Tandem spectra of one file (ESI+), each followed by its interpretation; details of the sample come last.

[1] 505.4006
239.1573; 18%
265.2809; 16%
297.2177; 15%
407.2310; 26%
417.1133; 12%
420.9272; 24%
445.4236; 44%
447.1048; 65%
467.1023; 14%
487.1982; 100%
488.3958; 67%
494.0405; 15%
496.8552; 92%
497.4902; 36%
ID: Best ion formula, uncertain: C30H53N2O4+. A better scan would help confirm this. Some main peaks are unassigned, so the spectrum may be mixed. It comes off at 17.7 min.

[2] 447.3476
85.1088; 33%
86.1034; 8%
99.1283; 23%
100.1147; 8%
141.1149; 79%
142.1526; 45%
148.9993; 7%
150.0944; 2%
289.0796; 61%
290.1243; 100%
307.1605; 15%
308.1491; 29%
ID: Best ion formula, uncertain: C28H47O4+. A better scan would help confirm this. Some main peaks are unassigned, so the spectrum may be mixed. It comes off at 17.8 min.

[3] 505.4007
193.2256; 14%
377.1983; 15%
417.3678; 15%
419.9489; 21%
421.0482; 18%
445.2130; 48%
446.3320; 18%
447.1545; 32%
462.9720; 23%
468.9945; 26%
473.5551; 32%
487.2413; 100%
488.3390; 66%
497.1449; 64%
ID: Best ion formula, uncertain: C30H53N2O4+. A better scan would help confirm this. Some main peaks are unassigned, so the spectrum may be mixed. It comes off at 17.8 min.

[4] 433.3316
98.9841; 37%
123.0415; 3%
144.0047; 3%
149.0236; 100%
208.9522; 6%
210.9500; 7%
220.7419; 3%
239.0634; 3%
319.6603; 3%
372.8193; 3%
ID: Best ion formula, uncertain: C27H45O4+. Estimated probability 0.58. It comes off at 17.9 min.
Possible structures for C27H44O4 [M+H]+ (probability): 16% 2-O-decyl 1-O-nonyl benzene-1,2-dicarboxylate, CCCCCCCCCCOC(=O)c1ccccc1C(=O)OCCCCCCCCC; 84% none of these

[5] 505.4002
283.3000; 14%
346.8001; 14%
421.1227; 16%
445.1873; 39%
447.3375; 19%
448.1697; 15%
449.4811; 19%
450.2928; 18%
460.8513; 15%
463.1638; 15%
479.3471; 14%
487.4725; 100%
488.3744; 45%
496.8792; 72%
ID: Best ion formula, uncertain: C30H53N2O4+. A better scan would help confirm this. It comes off at 18.0 min.

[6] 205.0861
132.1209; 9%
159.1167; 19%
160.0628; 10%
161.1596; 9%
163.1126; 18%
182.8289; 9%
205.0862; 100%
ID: Best ion formula, uncertain: C12H13O3+. A better scan would help confirm this. It comes off at 18.0 min.

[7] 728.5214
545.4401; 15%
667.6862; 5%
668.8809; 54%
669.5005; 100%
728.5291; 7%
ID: Ion formula C38H76NNaO8P+; adduct and structure open. A better scan would help confirm this. It comes off at 18.1 min.

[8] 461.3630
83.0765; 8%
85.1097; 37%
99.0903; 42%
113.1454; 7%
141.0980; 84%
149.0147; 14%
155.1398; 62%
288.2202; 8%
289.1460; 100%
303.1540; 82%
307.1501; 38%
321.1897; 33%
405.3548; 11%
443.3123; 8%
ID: Ion formula C29H49O4+; adduct and structure open. A better scan would help confirm this. Some main peaks are unassigned, so the spectrum may be mixed. It comes off at 18.1 min.

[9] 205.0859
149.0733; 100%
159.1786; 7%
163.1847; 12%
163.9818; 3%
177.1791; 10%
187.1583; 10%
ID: Best ion formula, uncertain: C12H13O3+. A better scan would help confirm this. Some main peaks are unassigned, so the spectrum may be mixed. It comes off at 18.2 min.

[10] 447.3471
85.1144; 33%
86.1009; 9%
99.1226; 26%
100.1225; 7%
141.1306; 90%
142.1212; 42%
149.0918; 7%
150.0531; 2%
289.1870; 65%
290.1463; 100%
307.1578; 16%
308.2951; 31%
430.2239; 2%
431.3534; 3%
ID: Best ion formula, uncertain: C28H47O4+. A better scan would help confirm this. Some main peaks are unassigned, so the spectrum may be mixed. It comes off at 18.3 min.

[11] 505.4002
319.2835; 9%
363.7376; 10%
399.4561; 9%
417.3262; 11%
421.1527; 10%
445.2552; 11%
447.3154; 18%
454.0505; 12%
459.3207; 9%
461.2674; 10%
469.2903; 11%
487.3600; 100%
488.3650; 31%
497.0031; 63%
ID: Best ion formula, uncertain: C30H53N2O4+. A better scan would help confirm this. It comes off at 18.3 min.

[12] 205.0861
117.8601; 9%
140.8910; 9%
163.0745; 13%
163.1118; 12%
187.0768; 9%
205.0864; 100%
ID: Ion formula C12H13O3+; adduct and structure open. A better scan would help confirm this. It comes off at 18.4 min.

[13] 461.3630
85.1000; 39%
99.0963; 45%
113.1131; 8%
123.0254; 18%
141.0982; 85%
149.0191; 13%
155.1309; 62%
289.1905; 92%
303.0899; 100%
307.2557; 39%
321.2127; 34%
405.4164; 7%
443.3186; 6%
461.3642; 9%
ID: Best ion formula, uncertain: C29H49O4+. A better scan would help confirm this. Some main peaks are unassigned, so the spectrum may be mixed. It comes off at 18.4 min.

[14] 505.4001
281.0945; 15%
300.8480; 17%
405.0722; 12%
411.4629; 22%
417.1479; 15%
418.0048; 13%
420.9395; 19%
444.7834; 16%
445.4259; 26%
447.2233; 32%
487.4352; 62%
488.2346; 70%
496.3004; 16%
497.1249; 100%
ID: Best ion formula, uncertain: C30H53N2O4+. A better scan would help confirm this. It comes off at 18.5 min.

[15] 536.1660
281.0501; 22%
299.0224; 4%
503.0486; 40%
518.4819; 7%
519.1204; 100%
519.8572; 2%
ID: Likely siloxane background ion. A better scan would help confirm this. Estimated probability 0.93. It comes off at 18.6 min.

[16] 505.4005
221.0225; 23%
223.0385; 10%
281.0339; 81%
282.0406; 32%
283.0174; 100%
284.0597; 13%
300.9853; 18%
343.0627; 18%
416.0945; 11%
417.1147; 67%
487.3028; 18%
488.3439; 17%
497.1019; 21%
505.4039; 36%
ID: Best ion formula, uncertain: C30H53N2O4+. A better scan would help confirm this. Some main peaks are unassigned, so the spectrum may be mixed. It comes off at 18.6 min.

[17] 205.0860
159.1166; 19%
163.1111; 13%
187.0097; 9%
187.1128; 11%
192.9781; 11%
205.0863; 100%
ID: Best ion formula, uncertain: C12H13O3+. A better scan would help confirm this. It comes off at 18.7 min.

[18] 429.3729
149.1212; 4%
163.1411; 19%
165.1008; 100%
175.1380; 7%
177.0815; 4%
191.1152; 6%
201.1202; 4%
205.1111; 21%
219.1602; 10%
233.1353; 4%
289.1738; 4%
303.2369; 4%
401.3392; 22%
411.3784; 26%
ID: Ion formula C29H49O2+; adduct and structure open. A better scan would help confirm this. Some main peaks are unassigned, so the spectrum may be mixed. It comes off at 18.8 min.

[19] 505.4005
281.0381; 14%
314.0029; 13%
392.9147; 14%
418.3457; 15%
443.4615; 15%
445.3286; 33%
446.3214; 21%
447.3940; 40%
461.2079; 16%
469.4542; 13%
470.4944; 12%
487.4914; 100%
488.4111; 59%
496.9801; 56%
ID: Best ion formula, uncertain: C30H53N2O4+. A better scan would help confirm this. It comes off at 18.8 min.

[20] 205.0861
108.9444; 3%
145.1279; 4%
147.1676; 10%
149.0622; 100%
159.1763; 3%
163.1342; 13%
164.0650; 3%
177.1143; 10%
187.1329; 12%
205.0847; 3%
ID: Best ion formula, uncertain: C12H13O3+. A better scan would help confirm this. Some main peaks are unassigned, so the spectrum may be mixed. It comes off at 18.9 min.

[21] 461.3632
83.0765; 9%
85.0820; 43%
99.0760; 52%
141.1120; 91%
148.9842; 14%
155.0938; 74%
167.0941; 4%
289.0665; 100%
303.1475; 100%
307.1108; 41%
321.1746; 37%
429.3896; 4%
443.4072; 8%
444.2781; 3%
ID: Ion formula C29H49O4+; adduct and structure open. A better scan would help confirm this. Some main peaks are unassigned, so the spectrum may be mixed. It comes off at 18.9 min.

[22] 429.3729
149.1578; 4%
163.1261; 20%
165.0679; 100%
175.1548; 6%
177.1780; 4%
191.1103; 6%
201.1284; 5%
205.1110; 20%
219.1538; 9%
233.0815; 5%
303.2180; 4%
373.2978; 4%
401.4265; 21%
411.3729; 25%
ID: Ion formula C29H49O2+; adduct and structure open. A better scan would help confirm this. Some main peaks are unassigned, so the spectrum may be mixed. It comes off at 19.0 min.

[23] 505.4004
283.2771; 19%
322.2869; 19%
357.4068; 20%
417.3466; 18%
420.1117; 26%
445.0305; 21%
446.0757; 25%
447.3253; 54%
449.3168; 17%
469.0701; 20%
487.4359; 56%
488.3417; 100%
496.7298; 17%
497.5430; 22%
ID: Best ion formula, uncertain: C30H53N2O4+. A better scan would help confirm this. It comes off at 19.0 min.

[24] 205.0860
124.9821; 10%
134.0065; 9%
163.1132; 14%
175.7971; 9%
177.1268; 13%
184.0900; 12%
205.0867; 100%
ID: Best ion formula, uncertain: C12H13O3+. A better scan would help confirm this. It comes off at 19.1 min.

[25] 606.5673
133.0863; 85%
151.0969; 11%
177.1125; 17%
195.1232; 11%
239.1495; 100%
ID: Best ion formula, uncertain: C35H76NO6+. Estimated probability 0.67. It comes off at 19.2 min.
Possible structures for C35H72O6 [M+NH4]+ (probability): 17% CCCCCCCCCCCCCCCCCCCCCCCCCOCCOCCOCCOCCOCCO (in silico); 83% none of these

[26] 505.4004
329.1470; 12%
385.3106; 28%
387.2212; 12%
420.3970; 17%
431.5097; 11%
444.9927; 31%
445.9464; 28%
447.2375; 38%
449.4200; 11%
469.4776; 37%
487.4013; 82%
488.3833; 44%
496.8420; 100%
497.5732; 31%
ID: Best ion formula, uncertain: C30H53N2O4+. A better scan would help confirm this. Some main peaks are unassigned, so the spectrum may be mixed. It comes off at 19.3 min.

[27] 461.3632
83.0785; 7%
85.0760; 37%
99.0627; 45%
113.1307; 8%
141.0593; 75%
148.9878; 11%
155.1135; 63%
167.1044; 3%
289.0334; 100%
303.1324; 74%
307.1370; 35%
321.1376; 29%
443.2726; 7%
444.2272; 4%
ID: Ion formula C29H49O4+; adduct and structure open. A better scan would help confirm this. Some main peaks are unassigned, so the spectrum may be mixed. It comes off at 19.3 min.

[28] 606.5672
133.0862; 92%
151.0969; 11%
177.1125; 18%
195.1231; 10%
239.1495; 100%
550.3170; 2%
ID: Assigned ions: 239.1495 C10H23O6+, 151.0969 C6H15O4+. Best ion formula, uncertain: C35H76NO6+. Estimated probability 0.67. It comes off at 19.4 min.
Possible structures for C35H72O6 [M+NH4]+ (probability): 17% CCCCCCCCCCCCCCCCCCCCCCCCCOCCOCCOCCOCCOCCO (in silico); 83% none of these

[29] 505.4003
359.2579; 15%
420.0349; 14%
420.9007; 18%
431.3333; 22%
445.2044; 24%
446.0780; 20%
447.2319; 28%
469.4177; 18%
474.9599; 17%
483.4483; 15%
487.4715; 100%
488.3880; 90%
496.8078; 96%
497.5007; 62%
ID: Best ion formula, uncertain: C30H53N2O4+. A better scan would help confirm this. It comes off at 19.5 min.

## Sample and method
Sample origin: Homo sapiens
Mass spectrometer: LTQ Velos ETD
Preparation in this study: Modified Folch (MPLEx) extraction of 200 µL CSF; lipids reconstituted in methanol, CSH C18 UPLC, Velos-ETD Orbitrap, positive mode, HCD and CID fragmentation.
Run details: material: cerebrospinal fluid; clinical group: reference population (no known metabolic disease); method: lipidomics LC-MS/MS positive mode
Data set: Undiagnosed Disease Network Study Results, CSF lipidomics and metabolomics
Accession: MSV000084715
